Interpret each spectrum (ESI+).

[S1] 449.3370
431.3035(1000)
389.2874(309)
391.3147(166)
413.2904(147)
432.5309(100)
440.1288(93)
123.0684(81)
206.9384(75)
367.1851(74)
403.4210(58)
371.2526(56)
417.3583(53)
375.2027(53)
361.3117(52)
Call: Best ion formula, uncertain: C26H45N2O4+. (p = 0.52). RT = 695 s.
Peak assignments: 431.3035 = C26H41NO4+•

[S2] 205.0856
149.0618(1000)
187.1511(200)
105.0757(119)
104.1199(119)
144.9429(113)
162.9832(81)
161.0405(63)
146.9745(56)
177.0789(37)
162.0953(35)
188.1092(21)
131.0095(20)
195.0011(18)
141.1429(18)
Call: Best ion formula, uncertain: C12H13O3+. A better scan would help confirm this. Much of the strong signal is not assigned to this ion. RT = 697 s

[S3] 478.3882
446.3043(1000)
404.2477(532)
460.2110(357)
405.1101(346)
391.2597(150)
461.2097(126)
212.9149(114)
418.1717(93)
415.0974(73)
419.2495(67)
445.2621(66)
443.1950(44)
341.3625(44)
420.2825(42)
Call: Best ion formula, uncertain: C29H52NO4+. A better scan would help confirm this. Much of the strong signal is not assigned to this ion. RT = 698 s

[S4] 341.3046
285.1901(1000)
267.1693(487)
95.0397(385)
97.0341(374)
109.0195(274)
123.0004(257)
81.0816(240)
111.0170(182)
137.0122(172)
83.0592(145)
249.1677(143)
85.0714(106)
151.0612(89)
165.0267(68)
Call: The ion is C21H41O3+. A better scan would help confirm this. Much of the strong signal is not assigned to this ion. RT = 701 s

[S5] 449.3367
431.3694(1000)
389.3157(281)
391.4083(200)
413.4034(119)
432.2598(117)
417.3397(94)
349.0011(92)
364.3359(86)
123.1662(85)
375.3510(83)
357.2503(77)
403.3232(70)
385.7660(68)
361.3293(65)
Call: Best ion formula, uncertain: C26H45N2O4+. A better scan would help confirm this. Much of the strong signal is not assigned to this ion. RT = 721 s

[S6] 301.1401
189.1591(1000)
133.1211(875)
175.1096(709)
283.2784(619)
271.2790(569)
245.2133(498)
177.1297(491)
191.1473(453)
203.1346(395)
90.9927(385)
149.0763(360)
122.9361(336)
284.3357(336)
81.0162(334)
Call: Best ion formula, uncertain: C16H22NaO4+. A better scan would help confirm this. RT = 724 s

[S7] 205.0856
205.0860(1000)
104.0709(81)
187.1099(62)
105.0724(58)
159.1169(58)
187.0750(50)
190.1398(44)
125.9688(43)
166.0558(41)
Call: Best ion formula, uncertain: C12H13O3+. A better scan would help confirm this. RT = 728 s

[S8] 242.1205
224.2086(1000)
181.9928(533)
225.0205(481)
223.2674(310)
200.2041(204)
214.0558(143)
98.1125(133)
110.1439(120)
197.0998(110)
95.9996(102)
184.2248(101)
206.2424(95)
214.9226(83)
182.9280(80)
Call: Precursor loses CH3NO to 197.0998. RT = 735 s

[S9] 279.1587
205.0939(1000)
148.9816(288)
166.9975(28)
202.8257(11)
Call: Best ion formula, uncertain: C16H23O4+. Much of the strong signal is not assigned to this ion. RT = 746 s

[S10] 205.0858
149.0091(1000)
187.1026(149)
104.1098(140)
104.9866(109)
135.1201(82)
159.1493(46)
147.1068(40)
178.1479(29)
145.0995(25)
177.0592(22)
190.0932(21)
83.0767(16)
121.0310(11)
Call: Best ion formula, uncertain: C12H13O3+. A better scan would help confirm this. Much of the strong signal is not assigned to this ion. RT = 755 s

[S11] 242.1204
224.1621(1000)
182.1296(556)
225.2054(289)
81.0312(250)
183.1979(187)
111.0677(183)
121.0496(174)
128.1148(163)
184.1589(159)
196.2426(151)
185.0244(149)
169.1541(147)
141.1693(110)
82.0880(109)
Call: Best ion formula, uncertain: C12H20NO2S+. A better scan would help confirm this. Much of the strong signal is not assigned to this ion. RT = 758 s

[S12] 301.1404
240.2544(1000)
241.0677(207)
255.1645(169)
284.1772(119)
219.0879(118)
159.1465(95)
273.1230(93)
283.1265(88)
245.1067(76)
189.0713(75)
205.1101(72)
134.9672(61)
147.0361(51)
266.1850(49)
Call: Best ion formula, uncertain: C16H22NaO4+. A better scan would help confirm this. RT = 772 s

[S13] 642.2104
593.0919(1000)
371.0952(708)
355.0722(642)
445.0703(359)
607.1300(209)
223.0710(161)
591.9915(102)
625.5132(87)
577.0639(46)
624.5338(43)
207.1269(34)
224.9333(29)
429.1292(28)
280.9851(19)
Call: Reads as siloxane background ion. A better scan would help confirm this. (p = 0.93). RT = 781 s

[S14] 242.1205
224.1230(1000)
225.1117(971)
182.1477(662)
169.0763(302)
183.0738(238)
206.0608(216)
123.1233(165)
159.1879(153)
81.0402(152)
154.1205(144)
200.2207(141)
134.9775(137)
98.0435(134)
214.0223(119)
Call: Best ion formula, uncertain: C12H20NO2S+. A better scan would help confirm this. Much of the strong signal is not assigned to this ion. RT = 785 s

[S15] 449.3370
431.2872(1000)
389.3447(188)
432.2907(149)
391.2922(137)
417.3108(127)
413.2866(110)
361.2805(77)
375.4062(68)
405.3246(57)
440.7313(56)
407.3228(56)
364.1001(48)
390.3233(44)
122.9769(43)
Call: Best ion formula, uncertain: C26H45N2O4+. A better scan would help confirm this. Much of the strong signal is not assigned to this ion. RT = 793 s

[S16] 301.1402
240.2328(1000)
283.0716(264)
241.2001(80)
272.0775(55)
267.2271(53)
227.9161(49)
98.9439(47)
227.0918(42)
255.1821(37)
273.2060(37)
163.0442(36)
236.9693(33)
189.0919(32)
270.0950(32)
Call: The ion is C16H22NaO4+. Another ion of the same compound would help confirm this. RT = 794 s

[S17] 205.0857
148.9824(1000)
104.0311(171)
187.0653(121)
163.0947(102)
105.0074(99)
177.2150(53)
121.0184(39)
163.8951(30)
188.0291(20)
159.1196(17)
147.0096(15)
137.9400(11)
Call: Best ion formula, uncertain: C12H13O3+. A better scan would help confirm this. Much of the strong signal is not assigned to this ion. RT = 804 s

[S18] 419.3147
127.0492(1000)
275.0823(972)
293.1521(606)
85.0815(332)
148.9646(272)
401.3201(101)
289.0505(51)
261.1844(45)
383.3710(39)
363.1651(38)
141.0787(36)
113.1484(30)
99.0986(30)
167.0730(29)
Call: The ion is C26H43O4+. A better scan would help confirm this. Much of the strong signal is not assigned to this ion. RT = 806 s

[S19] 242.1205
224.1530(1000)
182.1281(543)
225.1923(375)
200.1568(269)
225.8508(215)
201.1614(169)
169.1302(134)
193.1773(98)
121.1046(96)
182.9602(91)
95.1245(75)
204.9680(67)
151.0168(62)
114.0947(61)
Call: Best ion formula, uncertain: C12H20NO2S+. A better scan would help confirm this. Much of the strong signal is not assigned to this ion. RT = 807 s

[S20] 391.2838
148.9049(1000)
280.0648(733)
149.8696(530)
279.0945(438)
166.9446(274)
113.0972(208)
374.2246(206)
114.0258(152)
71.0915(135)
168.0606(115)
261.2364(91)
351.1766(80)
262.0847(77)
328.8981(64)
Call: Best ion formula, uncertain: C24H39O4+. Much of the strong signal is not assigned to this ion. RT = 809 s

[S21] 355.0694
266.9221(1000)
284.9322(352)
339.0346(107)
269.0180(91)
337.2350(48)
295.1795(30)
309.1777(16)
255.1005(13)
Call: Reads as inorganic or metal-containing ion. A better scan would help confirm this. (p = 0.78). RT = 815 s

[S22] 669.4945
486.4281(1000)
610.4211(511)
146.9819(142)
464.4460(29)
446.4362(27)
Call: Tentatively the lipid SM 30:1;O2 (C35H71N2O6P, [M+Na]+). (p = 0.54). RT = 815 s.
Peak assignments: 146.9819 = C2H5NaO4P+; 486.4281 = C30H57NNaO2+; 610.4211 = C32H62NNaO6P+ (C3H9N lost)

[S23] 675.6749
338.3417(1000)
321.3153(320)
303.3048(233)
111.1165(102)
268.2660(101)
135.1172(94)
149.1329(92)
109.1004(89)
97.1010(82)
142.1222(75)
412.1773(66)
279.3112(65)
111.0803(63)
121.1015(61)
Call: Likely the lipid FA 22:1 amide (C22H43NO, [2M+H]+). Another ion of the same compound would help confirm this. (p = 0.83). RT = 824 s.
Peak assignments: 97.1010 = C7H13+; 109.1004 = C8H13+; 111.0803 = C7H11O+; 111.1165 = C8H15+; 121.1015 = C9H13+; 135.1172 = C10H15+; 142.1222 = C8H16NO+; 149.1329 = C11H17+; 303.3048 = C22H39+; 321.3153 = C22H41O+; 338.3417 = C22H44NO+

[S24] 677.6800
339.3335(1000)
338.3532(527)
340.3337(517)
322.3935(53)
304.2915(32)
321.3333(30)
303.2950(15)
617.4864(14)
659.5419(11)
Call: Best ion formula, uncertain: C44H87N2O2+. The selected precursor is its M+2 isotope peak. (p = 0.62). RT = 826 s

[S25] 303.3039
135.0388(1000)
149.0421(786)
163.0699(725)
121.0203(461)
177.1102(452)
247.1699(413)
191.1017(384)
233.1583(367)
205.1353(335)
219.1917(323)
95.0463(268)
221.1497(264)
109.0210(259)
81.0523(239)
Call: The ion is C22H39+. A better scan would help confirm this. Much of the strong signal is not assigned to this ion. RT = 828 s

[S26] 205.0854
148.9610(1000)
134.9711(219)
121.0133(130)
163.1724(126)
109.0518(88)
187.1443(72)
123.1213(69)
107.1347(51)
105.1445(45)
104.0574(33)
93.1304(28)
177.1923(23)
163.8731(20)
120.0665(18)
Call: The ion is C12H13O3+. A better scan would help confirm this. Much of the strong signal is not assigned to this ion. RT = 830 s

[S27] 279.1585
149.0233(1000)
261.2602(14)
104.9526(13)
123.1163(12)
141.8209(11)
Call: Ion C16H23O4+, likely [M+H]+ of C16H22O4; structure open. (p = 0.89). RT = 832 s.
Peak assignments: 149.0233 = C8H5O3+
Ranked candidates for C16H22O4 [M+H]+: Dibutyl phthalate, CCCCOC(=O)c1ccccc1C(=O)OCCCC 30%; Octyl hydrogen phthalate, CCCCCCCCOC(=O)c1ccccc1C(=O)O 6%; Diisobutyl phthalate, CC(C)COC(=O)c1ccccc1C(=O)OCC(C)C 6%; other 58%

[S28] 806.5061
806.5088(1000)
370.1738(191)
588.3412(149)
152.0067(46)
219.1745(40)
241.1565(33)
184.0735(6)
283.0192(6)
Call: Tentatively CC(C)Cc1cc(Cn2c(=O)n(Cc3cc(CC(C)C)c(O)c(C(C)(C)C)c3)c(=O)n(Cc3cc(CC(C)C)c(O)c(C(C)(C)C)c3)c2=O)cc(C(C)(C)C)c1O or a related isomer (C48H69N3O6, [M+Na]+). (p = 0.51). RT = 852 s.
Peak assignments: 152.0067 = C3H3N3NaO3+; 219.1745 = C15H23O+; 241.1565 = C15H22NaO+; 370.1738 = C18H25N3NaO4+; 806.5088 = C48H69N3NaO6+ (precursor)
Ranked candidates for C48H69N3O6 [M+Na]+: Irganox 3114, CC(C)(C)c1cc(Cn2c(=O)n(Cc3cc(C(C)(C)C)c(O)c(C(C)(C)C)c3)c(=O)n(Cc3cc(C(C)(C)C)c(O)c(C(C)(C)C)c3)c2=O)cc(C(C)(C)C)c1O 30%; CC(C)Cc1cc(Cn2c(=O)n(Cc3cc(CC(C)C)c(O)c(C(C)(C)C)c3)c(=O)n(Cc3cc(CC(C)C)c(O)c(C(C)(C)C)c3)c2=O)cc(C(C)(C)C)c1O 3%; other 67%

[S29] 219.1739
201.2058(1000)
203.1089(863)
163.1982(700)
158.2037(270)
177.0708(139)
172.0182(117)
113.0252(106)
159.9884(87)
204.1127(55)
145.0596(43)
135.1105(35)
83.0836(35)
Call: Best ion formula, uncertain: C15H23O+. A better scan would help confirm this. Much of the strong signal is not assigned to this ion. RT = 853 s

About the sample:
Source: Homo sapiens
Instrument: LTQ Velos ETD
Method: LC-MS/MS lipidomics, positive mode
Clinical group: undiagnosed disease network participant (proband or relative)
Material: blood plasma
Project: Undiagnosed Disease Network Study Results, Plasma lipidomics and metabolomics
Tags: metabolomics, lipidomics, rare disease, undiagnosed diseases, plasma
